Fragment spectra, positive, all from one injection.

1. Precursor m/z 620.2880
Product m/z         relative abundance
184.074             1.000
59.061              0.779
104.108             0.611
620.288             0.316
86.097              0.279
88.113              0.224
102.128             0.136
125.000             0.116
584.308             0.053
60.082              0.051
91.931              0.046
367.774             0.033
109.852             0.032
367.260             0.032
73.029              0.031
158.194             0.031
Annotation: Low-mass fragments fit 104.108 C5H14NO+, 102.128 C6H16N+, 88.113 C5H14N+, 86.097 C5H12N+, 60.082 C3H10N+, 59.061 C2H7N2+. Often a marker: 104.108 (choline); isomers are possible. tR 2.3 min.

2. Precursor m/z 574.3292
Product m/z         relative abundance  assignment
184.074             1.000
104.108             0.632               C5H14NO+
574.329             0.458               C26H54ClNO8P+ (precursor)
86.097              0.230               C5H12N+
59.061              0.166
125.000             0.109
60.082              0.073               C3H10N+
556.316             0.039
185.077             0.036
88.113              0.034
102.128             0.026
105.111             0.021
71.074              0.016
Annotation: Tentative composition C26H54ClNO8P+. This scan alone may not settle the call. (p = 0.87). tR 2.4 min.
Possible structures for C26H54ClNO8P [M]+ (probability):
- CCCCCCCCC(O)C(Cl)CCCCCCCC(=O)OC(CO)CO[P+]([O-])(O)OCC[N+](C)(C)C 0.12
- not listed 0.88

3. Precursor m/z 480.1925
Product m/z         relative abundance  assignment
59.061              1.000
463.165             0.840               C20H33O8P2+ (loss of NH3)
88.113              0.336
275.008             0.178               C6H13O8P2+
464.170             0.150
57.071              0.125               C4H9+
83.050              0.112               C5H7O+
407.102             0.111               C16H25O8P2+ (loss of C4H11N)
91.933              0.108
102.129             0.101
147.117             0.090               C11H15+
71.086              0.089               C5H11+
89.061              0.050               C4H9O2+
133.086             0.044               C6H13O3+
85.029              0.040
89.116              0.035
189.033             0.027
463.115             0.026
119.086             0.023
119.114             0.022
386.299             0.022
318.823             0.021
Annotation: Tentative composition C20H36NO8P2+. (p = 0.58). tR 2.4 min.

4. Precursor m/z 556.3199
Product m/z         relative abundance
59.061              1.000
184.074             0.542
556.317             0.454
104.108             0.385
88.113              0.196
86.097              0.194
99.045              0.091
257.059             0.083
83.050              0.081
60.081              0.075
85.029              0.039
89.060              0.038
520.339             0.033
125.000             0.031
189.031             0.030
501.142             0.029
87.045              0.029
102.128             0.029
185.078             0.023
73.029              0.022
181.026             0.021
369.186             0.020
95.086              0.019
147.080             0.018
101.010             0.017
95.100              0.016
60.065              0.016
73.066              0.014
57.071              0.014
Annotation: Low-mass fragments fit 104.108 C5H14NO+, 88.113 C5H14N+, 86.097 C5H12N+, 60.081 C3H10N+, 59.061 C2H7N2+. Often a marker: 104.108 (choline); isomers are possible. tR 2.5 min.

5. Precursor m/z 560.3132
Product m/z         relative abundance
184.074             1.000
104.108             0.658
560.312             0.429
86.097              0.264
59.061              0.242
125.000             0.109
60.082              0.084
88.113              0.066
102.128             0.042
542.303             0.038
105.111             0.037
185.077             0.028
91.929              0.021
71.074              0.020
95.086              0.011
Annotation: Low-mass fragments fit 104.108 C5H14NO+, 88.113 C5H14N+, 86.097 C5H12N+, 60.082 C3H10N+, 59.061 C2H7N2+. Often a marker: 104.108 (choline); isomers are possible. Formula candidates: C33H42N3O5+ (score 0.19, explains 90%). tR 2.5 min.

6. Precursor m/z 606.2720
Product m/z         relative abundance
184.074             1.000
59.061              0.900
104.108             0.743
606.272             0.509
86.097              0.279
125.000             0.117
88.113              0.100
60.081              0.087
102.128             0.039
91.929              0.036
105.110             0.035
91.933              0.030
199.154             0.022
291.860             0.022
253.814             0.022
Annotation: Low-mass fragments fit 104.108 C5H14NO+, 88.113 C5H14N+, 86.097 C5H12N+, 60.081 C3H10N+, 59.061 C2H7N2+. Often a marker: 104.108 (choline); isomers are possible. tR 2.3 min.

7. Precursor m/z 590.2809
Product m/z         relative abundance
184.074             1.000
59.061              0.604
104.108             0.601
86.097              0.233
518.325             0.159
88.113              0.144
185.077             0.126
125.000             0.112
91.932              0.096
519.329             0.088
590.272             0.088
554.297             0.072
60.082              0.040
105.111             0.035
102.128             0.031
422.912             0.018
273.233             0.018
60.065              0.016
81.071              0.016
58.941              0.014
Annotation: Formula candidates: C32H45KN3O3S+ (score 0.67, explains 83%). If right, neutral C32H45N3O3S, [M+K]+. Assuming C32H45KN3O3S+: assigned ions: 125.000 C4H6KO2+, 104.108 C5H14NO+, 88.113 C5H14N+, 86.097 C5H12N+, 59.061 C2H7N2+. tR 2.4 min.

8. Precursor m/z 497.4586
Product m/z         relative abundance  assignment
102.128             1.000
71.086              0.863               C5H11+
59.061              0.821
57.071              0.809               C4H9+
85.102              0.621               C6H13+
129.055             0.487               C6H9O3+
101.060             0.378               C5H9O2+
111.045             0.378               C6H7O2+
147.066             0.328               C6H11O4+
88.113              0.287
297.242             0.156               C18H33O3+
311.259             0.126               C19H35O3+
83.050              0.119               C5H7O+
99.117              0.086               C7H15+
89.060              0.075
55.055              0.074               C4H7+
315.253             0.074               C18H35O4+
91.929              0.070
87.045              0.040               C4H7O2+
60.082              0.036
73.029              0.034
481.153             0.033
425.093             0.032
113.133             0.032
457.153             0.027
312.265             0.027
127.148             0.026
86.105              0.025
382.159             0.024
329.097             0.024
197.003             0.024
69.070              0.023
111.117             0.023
72.089              0.020
489.140             0.020
217.089             0.020
Annotation: Ion formula C31H61O4+; adduct and structure open. Likely class: Fatty Acyls. (p = 0.98). tR 2.5 min.

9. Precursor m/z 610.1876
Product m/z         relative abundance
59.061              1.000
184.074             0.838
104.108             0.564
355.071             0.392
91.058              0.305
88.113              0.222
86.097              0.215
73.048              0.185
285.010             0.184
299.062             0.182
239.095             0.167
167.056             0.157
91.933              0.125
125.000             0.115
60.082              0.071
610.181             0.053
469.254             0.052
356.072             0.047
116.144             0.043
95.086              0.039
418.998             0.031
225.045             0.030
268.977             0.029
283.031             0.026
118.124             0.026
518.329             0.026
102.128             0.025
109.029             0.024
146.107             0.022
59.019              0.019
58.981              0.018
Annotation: Likely siloxane background ion. This scan alone may not settle the call. (p = 0.93). tR 2.5 min.

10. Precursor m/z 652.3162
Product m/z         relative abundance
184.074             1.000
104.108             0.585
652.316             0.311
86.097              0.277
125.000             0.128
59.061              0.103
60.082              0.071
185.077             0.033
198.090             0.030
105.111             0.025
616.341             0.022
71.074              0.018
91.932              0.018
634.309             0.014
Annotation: Low-mass fragments fit 104.108 C5H14NO+, 86.097 C5H12N+, 60.082 C3H10N+, 59.061 C2H7N2+. Often a marker: 104.108 (choline); isomers are possible. tR 2.5 min.

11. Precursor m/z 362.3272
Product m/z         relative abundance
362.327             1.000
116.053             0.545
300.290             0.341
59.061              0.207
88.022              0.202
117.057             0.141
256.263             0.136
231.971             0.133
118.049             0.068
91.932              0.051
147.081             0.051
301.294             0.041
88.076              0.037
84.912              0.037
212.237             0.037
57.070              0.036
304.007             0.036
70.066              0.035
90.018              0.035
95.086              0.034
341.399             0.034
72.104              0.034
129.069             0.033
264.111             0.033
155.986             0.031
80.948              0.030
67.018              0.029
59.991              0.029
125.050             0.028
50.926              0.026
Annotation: Ion formula C20H44NO4+; adduct and structure open. This scan alone may not settle the call. tR 2.4 min.

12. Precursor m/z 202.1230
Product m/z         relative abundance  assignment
202.123             1.000               C13H16NO+ (precursor)
174.092             0.375               C11H12NO+ (loss of C2H4)
175.095             0.031
173.084             0.012
145.088             0.010
102.092             0.008
171.056             0.007
Annotation: Tentatively 6-ethoxy-2,4-dimethylquinoline, CCOc1ccc2nc(C)cc(C)c2c1 (C13H15NO, [M+H]+). (p = 0.67). tR 2.4 min.
Possible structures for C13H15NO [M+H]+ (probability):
- 6-ethoxy-2,4-dimethylquinoline, CCOc1ccc2nc(C)cc(C)c2c1 0.67
- not listed 0.33

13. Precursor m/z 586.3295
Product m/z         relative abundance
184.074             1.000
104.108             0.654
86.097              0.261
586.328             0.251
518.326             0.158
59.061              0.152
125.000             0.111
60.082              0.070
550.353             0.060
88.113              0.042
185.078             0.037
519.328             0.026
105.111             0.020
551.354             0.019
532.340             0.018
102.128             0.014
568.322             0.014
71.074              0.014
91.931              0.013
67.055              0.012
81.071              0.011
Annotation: Low-mass fragments fit 104.108 C5H14NO+, 86.097 C5H12N+, 60.082 C3H10N+, 59.061 C2H7N2+. Often a marker: 104.108 (choline); isomers are possible. tR 2.5 min.

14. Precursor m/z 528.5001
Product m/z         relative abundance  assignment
59.061              1.000
71.086              0.424               C5H11+
57.071              0.319               C4H9+
85.102              0.234               C6H13+
88.113              0.229
311.259             0.193
101.060             0.150               C5H9O2+
129.055             0.142               C6H9O3+
111.045             0.139               C6H7O2+
147.065             0.103               C6H11O4+
102.128             0.080
511.472             0.073               C32H63O4+ (loss of NH3)
91.931              0.067
329.268             0.035
99.117              0.029
55.055              0.025
83.050              0.025
312.263             0.022
113.133             0.022
462.371             0.021
127.148             0.020
504.332             0.018
69.070              0.016
74.923              0.015
Annotation: Ion formula C32H66NO4+; adduct and structure open. Likely class: Fatty Acyls. (p = 0.95). tR 2.4 min.

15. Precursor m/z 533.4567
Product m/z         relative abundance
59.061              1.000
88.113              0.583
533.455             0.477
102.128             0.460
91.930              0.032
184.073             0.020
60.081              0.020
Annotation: Ion formula C32H62NaO4+; adduct and structure open. Another ion of the same compound would help confirm this. Much of the strong signal is not assigned to this ion. tR 2.5 min.

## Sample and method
Source: Homo sapiens
MS platform: Q-Exactive
Preparation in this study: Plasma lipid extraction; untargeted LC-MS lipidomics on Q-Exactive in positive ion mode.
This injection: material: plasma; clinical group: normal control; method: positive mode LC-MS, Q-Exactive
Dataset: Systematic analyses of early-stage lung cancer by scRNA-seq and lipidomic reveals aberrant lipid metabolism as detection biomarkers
